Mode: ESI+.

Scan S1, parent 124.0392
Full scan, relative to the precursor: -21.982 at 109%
strong (>30%): 64.9061 80.0496 [C5H6N+ loss of CO2] 96.0450 [C5H6NO+ loss of CO] 115.0806 124.0400 [precursor]
[M+H]+ of C6H5NO2; a weak lead is nicotinic acid, O=C(O)c1cccnc1 or something close to it. Likely class: Pyridines and derivatives. RT 28.3 min. Collision energy 53.
Structure candidates for C6H5NO2 [M+H]+, most likely first: 0.48 nicotinic acid, O=C(O)c1cccnc1; 0.21 Isonicotinic acid, O=C(O)c1ccncc1; 0.31 other

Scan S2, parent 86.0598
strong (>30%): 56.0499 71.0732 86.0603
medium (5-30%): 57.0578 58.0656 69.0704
Ion C4H8NO+, likely [M+H]+ of C4H7NO; structure open. The spectrum may be mixed. RT 28.3 min. Collision energy 53.

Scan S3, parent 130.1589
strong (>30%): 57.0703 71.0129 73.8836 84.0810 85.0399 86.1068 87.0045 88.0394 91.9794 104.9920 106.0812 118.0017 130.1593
Ion formula probably C8H20N+. Much of the strong signal is not assigned to this ion. The spectrum may be mixed. RT 28.3 min. Collision energy 53.

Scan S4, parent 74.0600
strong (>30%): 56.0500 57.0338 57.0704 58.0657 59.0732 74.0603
Ion C3H8NO+, likely [M+H]+ of C3H7NO; structure open. The spectrum may be mixed. RT 28.3 min. Collision energy 53.

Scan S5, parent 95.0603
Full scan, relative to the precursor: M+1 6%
strong (>30%): 54.0344 [C3H4N+ loss of C2H3N]
weak (<5%): 55.0421 55.4007 64.3020 64.3457 68.0695 70.8377 83.5447
Ion formula C5H7N2+; adduct and structure open. RT 28.4 min. Collision energy 53.

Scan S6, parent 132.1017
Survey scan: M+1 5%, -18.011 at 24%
strong (>30%): 86.0967 [C5H12N+ loss of CH2O2]
medium (5-30%): 53.9494 69.9154 78.9668
Ion C6H14NO2+, likely [M+H]+ of C6H13NO2; structure open. Likely class: Carboxylic acids and derivatives. RT 28.4 min. Collision energy 53.
Structure candidates for C6H13NO2 [M+H]+, most likely first: 0.27 Isoleucine, CCC(C)C(N)C(=O)O; 0.06 Leucine, CC(C)CC(N)C(=O)O; 0.67 other

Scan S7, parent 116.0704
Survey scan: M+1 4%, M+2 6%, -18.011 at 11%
strong (>30%): 70.0654 [C4H8N+ loss of CH2O2] 71.0131 [C3H3O2+ loss of C2H7N] 88.0396 [C3H6NO2+ loss of C2H4]
medium (5-30%): 58.0657 [C3H8N+ loss of C2H2O2] 91.9490 116.0712 [precursor]
[M+H]+ of C5H9NO2; best candidate, uncertain: Proline, O=C(O)C1CCCN1. Likely class: Carboxylic acids and derivatives. RT 28.4 min. Collision energy 53.
Structure candidates for C5H9NO2 [M+H]+, most likely first: 0.59 Proline, O=C(O)C1CCCN1; 0.41 other

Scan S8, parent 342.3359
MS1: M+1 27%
strong (>30%): 57.0704 [C4H9+] 283.2639 [C18H35O2+ loss of C3H9N] 342.3358 [precursor]
medium (5-30%): 66.0223 69.0048 71.0862 [C5H11+] 116.0743 290.1667
[M]+ of C21H44NO2; a weak lead is hexadecanoylcholine, CCCCCCCCCCCCCCCC(=O)OCC[N+](C)(C)C or something close to it. RT 28.4 min. Collision energy 53.
Structure candidates for C21H44NO2 [M]+, most likely first: 0.46 hexadecanoylcholine, CCCCCCCCCCCCCCCC(=O)OCC[N+](C)(C)C; 0.54 other

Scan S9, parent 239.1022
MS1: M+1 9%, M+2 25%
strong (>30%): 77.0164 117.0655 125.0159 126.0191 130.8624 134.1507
Ion formula C13H17ClNO+; adduct and structure open. What was isolated is the M+1 isotope of that ion. RT 28.4 min. Collision energy 53.

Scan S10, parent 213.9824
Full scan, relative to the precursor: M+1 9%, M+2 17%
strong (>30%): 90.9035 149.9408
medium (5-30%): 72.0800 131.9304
Likely inorganic or metal-containing ion. This scan alone may not settle the call. RT 28.4 min. Collision energy 53.

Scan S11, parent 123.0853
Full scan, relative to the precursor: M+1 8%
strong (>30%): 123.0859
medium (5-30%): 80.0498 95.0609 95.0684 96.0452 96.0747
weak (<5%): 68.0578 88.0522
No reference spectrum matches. No formula scored well. Mass differences fit HCN to 96.0747. RT 28.4 min. Collision energy 53.

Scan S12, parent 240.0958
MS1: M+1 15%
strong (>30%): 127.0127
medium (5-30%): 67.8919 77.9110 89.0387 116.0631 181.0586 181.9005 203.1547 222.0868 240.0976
Ion formula C13H17ClNO+; adduct and structure open. What was isolated is the M+2 isotope of that ion. RT 28.4 min. Collision energy 53.

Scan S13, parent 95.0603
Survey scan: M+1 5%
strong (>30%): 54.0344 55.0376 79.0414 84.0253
Ion formula probably C5H7N2+. Much of the strong signal is not assigned to this ion. RT 28.4 min. Collision energy 53.

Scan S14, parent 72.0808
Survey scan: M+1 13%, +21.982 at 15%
strong (>30%): 55.0547 [C4H7+ loss of NH3] 57.0577 72.0810 [precursor]
medium (5-30%): 53.2627 56.0501 [C3H6N+ loss of CH4] 57.0388 64.8651 70.5231
Ion C4H10N+, likely [M+H]+ of C4H9N; structure open. RT 28.4 min. Collision energy 53.

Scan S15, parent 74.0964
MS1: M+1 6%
strong (>30%): 74.0967 [precursor]
medium (5-30%): 57.0703 [C4H9+ loss of NH3] 58.0656 [C3H8N+ loss of CH4] 59.0733
weak (<5%): 56.0499
Ion formula C4H12N+; adduct and structure open. Likely class: Organonitrogen compounds. RT 28.5 min. Collision energy 53.
Structure candidates, most likely first: 0.30 Tetramethylammonium, C[N+](C)(C)C as [M]+; 0.09 N,N-Dimethylethylamine, CCN(C)C as [M+H]+; 0.61 other

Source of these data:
Sample origin: Rattus norvegicus
Instrument: Thermo Q Exactive Orbitrap
Material: serum
Time: 3 weeks treatment
Dose: 15 mg/kg/day
Health: control (group housed)
Treatment: fluoxetine
Sample metadata: group: Control
Study: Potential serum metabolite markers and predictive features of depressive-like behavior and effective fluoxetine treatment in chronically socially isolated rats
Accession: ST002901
